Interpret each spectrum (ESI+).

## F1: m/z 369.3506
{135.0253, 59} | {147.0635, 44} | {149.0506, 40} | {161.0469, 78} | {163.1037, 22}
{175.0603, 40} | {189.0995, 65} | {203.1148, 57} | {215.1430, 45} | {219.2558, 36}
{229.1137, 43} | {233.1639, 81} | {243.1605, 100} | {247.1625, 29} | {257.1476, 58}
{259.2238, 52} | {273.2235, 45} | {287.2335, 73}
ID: The ion is C27H45+. This scan alone may not settle the call. Much of the strong signal is not assigned to this ion. Observed at 28.5 min.

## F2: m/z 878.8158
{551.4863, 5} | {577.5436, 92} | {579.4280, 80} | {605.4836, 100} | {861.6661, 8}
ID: Best ion formula, uncertain: C55H108NO6+. This scan alone may not settle the call. Much of the strong signal is not assigned to this ion. Observed at 28.5 min.

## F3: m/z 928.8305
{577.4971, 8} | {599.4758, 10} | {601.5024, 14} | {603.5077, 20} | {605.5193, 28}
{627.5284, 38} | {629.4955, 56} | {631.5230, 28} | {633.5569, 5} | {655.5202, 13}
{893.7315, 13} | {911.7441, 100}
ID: Best ion formula, uncertain: C59H110NO6+. This scan alone may not settle the call. Observed at 28.2 min.

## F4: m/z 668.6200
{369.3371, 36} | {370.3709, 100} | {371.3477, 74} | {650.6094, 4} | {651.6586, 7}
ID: Best ion formula, uncertain: C41H82NO5+. This scan alone may not settle the call. Observed at 28.3 min.

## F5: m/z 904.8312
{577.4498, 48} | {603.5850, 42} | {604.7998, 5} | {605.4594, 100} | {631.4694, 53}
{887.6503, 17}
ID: The ion is C57H110NO6+. This scan alone may not settle the call. Much of the strong signal is not assigned to this ion. Observed at 28.5 min.

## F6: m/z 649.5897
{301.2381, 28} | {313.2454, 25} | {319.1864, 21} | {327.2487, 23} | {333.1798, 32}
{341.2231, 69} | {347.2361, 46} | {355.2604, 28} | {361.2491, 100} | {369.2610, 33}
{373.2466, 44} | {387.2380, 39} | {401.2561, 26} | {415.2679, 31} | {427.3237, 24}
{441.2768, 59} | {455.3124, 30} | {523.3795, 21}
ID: Best ion formula, uncertain: C45H77O2+. This scan alone may not settle the call. Much of the strong signal is not assigned to this ion. Observed at 28.4 min.

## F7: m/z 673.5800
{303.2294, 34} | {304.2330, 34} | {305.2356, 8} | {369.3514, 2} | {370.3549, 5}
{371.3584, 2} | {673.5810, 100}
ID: Best ion formula, uncertain: C45H76NaO2+. What was isolated is the M+2 isotope of that ion. Observed at 28.4 min.

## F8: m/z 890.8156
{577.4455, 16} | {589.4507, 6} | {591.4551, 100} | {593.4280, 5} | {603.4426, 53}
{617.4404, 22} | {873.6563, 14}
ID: Best ion formula, uncertain: C56H108NO6+. This scan alone may not settle the call. Much of the strong signal is not assigned to this ion. Observed at 28.3 min.

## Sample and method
Sample origin: Homo sapiens
MS platform: LTQ Velos ETD
Study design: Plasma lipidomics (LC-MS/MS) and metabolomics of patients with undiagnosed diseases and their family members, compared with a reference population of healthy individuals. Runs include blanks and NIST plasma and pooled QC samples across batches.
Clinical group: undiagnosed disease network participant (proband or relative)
Method: LC-MS/MS lipidomics, positive mode
Material: blood plasma
Title: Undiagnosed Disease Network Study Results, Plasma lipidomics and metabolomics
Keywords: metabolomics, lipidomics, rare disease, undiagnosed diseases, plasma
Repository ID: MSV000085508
